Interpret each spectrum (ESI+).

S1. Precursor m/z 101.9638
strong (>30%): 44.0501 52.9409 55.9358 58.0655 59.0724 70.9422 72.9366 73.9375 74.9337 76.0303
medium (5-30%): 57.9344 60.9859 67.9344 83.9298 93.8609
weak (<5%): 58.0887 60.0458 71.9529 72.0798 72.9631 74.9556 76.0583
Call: Unassigned.

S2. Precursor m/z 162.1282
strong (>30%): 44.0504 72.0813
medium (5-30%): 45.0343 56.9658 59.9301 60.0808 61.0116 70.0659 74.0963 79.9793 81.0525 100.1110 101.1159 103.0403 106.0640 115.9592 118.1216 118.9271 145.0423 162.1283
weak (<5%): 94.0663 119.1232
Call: Best ion formula, uncertain: C11H16N+.
Chance of each structure for C11H15N [M+H]+: 0.17 3-ethyl-5-propan-2-yl-1-azacyclohepta-2,4,6,7-tetraene, CCC1=CN=C=CC(C(C)C)=C1; 0.83 other
Assigned peaks: 44.0504 C2H6N+ loss of C9H10; 60.0808 C3H10N+ loss of C8H6; 70.0659 C4H8N+ loss of C7H8; 72.0813 C4H10N+ loss of C7H6; 74.0963 C4H12N+ loss of C7H4; 106.0640 C7H8N+ loss of C4H8; 162.1283 C11H16N+ precursor

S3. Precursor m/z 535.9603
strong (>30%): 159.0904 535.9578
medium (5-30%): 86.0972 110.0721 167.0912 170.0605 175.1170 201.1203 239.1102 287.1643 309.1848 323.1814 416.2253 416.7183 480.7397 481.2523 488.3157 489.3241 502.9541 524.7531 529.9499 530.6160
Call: By mass alone: 86.0972 C5H12N+. Commonly read as 86.0972 (leucine or isoleucine immonium), though other structures fit.

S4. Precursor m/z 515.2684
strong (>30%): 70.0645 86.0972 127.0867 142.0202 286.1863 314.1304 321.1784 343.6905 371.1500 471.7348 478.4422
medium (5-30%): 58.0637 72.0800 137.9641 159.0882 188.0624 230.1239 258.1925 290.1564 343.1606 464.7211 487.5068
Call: By mass alone: 86.0972 C5H12N+, 72.0800 C4H10N+, 70.0645 C4H8N+. Commonly read as 86.0972 (leucine or isoleucine immonium), 70.0645 (proline immonium), though other structures fit.

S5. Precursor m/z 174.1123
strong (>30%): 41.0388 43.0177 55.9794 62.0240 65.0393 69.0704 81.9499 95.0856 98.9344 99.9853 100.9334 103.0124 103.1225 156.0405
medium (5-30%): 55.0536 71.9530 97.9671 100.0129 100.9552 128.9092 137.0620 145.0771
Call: C8H16NO3+; most likely C8H15NO3 as [M+H]+. No structure assigned. Some main peaks are unassigned, so the spectrum may be mixed.

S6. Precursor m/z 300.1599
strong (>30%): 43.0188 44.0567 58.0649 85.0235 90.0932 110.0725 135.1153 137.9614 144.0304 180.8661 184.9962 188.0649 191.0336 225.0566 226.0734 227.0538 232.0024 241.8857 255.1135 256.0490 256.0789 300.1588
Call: Best ion formula, uncertain: C18H22NO3+. Some main peaks are unassigned, so the spectrum may be mixed.

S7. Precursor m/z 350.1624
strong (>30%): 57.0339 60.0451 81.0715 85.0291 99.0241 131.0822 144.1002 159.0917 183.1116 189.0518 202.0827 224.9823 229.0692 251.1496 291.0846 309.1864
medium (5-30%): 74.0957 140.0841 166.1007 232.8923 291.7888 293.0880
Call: By mass alone: 85.0291 C4H5O2+, 74.0957 C4H12N+, 60.0451 C2H6NO+, 57.0339 C3H5O+.

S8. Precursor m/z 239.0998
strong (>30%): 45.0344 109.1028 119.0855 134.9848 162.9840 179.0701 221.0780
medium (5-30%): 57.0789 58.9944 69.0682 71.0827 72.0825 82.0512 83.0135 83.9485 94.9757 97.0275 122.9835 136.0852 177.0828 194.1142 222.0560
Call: By mass alone: 83.0135 C4H3O2+, 45.0344 C2H5O+.

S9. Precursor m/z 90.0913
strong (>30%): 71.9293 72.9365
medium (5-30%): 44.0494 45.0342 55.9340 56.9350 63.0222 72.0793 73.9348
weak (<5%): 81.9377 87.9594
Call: Ion formula C4H12NO+; adduct and structure open. Some main peaks are unassigned, so the spectrum may be mixed.

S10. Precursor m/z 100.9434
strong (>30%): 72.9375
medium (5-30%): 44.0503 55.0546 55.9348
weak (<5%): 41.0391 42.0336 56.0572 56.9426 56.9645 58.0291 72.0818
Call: Not annotated.

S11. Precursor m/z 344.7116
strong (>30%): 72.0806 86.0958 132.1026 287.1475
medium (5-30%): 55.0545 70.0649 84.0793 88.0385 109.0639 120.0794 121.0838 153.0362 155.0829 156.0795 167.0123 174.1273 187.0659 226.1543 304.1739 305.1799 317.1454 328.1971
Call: By mass alone: 132.1026 C6H14NO2+, 88.0385 C3H6NO2+, 86.0958 C5H12N+, 72.0806 C4H10N+, 70.0649 C4H8N+, 55.0545 C4H7+. Commonly read as 86.0958 (leucine or isoleucine immonium), though other structures fit.

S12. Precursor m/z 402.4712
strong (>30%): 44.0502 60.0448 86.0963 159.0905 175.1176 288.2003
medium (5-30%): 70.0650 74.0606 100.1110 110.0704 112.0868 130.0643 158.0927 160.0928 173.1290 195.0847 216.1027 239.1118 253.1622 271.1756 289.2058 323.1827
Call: By mass alone: 100.1110 C6H14N+, 86.0963 C5H12N+, 74.0606 C3H8NO+, 70.0650 C4H8N+, 60.0448 C2H6NO+, 44.0502 C2H6N+. Commonly read as 86.0963 (leucine or isoleucine immonium), 70.0650 (proline immonium), though other structures fit.

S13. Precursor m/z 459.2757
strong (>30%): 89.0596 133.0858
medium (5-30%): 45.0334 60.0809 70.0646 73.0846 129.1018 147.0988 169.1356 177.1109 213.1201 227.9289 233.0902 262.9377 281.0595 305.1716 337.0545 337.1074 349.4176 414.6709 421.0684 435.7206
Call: By mass alone: 89.0596 C4H9O2+, 70.0646 C4H8N+, 60.0809 C3H10N+, 45.0334 C2H5O+. Commonly read as 89.0596 (polyethylene glycol unit), 70.0646 (proline immonium), though other structures fit.

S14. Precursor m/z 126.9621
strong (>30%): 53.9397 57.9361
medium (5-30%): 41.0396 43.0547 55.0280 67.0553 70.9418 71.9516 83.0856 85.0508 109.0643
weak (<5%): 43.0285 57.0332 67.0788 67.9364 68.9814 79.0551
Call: Unknown.

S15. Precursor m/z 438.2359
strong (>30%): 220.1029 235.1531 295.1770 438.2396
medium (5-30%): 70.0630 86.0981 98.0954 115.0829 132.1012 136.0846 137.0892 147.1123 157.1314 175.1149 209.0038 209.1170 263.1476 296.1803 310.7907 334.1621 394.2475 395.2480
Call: Neutral losses: CO2 to 394.2475. By mass alone: 147.1123 C6H15N2O2+, 98.0954 C6H12N+.

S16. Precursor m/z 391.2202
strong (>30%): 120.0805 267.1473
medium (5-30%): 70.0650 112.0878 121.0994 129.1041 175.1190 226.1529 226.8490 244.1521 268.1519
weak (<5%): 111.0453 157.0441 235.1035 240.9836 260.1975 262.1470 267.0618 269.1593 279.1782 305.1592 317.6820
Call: By mass alone: 120.0805 C8H10N+, 70.0650 C4H8N+. Commonly read as 120.0805 (phenylalanine immonium), 70.0650 (proline immonium), though other structures fit.

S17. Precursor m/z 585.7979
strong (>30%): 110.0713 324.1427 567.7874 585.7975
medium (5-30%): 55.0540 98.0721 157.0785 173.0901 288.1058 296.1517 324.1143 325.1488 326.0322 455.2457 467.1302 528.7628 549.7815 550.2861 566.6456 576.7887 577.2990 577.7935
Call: Neutral losses: H2O to 567.7874. By mass alone: 55.0540 C4H7+.

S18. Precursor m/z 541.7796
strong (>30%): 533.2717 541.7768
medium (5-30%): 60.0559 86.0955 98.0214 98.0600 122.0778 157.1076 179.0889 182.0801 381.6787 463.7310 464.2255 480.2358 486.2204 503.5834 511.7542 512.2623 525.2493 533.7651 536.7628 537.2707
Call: Neutral losses: C6H6 to 463.7310. By mass alone: 86.0955 C5H12N+. Commonly read as 86.0955 (leucine or isoleucine immonium), though other structures fit.

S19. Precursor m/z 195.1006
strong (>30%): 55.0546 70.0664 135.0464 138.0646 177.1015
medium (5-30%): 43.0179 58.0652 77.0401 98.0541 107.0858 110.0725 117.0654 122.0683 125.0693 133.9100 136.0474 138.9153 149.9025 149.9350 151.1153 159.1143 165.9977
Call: By mass alone: 107.0858 C8H11+, 58.0652 C3H8N+, 55.0546 C4H7+, 43.0179 C2H3O+.

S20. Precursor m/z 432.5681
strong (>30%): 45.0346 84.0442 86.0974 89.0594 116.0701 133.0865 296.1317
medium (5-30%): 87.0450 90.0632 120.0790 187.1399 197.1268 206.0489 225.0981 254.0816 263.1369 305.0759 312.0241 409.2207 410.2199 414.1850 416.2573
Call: By mass alone: 133.0865 C6H13O3+, 116.0701 C5H10NO2+, 89.0594 C4H9O2+, 87.0450 C4H7O2+, 86.0974 C5H12N+, 84.0442 C4H6NO+, 45.0346 C2H5O+. Commonly read as 133.0865 (polyethylene glycol unit), 89.0594 (polyethylene glycol unit), 86.0974 (leucine or isoleucine immonium), though other structures fit.

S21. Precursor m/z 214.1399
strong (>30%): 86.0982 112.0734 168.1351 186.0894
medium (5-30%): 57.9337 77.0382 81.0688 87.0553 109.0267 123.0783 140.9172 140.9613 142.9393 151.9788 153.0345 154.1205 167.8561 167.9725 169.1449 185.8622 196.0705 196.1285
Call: Neutral losses: H2O to 196.1285, CH2O2 to 168.1351.

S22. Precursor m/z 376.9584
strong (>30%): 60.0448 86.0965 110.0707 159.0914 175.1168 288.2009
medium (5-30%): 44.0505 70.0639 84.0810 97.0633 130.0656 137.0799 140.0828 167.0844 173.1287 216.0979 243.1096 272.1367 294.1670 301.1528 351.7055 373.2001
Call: By mass alone: 159.0914 C10H11N2+, 130.0656 C9H8N+, 86.0965 C5H12N+, 84.0810 C5H10N+, 70.0639 C4H8N+, 60.0448 C2H6NO+, 44.0505 C2H6N+. Commonly read as 159.0914 (tryptophan immonium), 130.0656 (indole methylene), 86.0965 (leucine or isoleucine immonium), though other structures fit.

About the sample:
Source: Homo sapiens
Mass spectrometer: 6545 Q-TOF LC/MS
Project: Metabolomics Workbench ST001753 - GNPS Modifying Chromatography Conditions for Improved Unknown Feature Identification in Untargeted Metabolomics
Keywords: GNPS
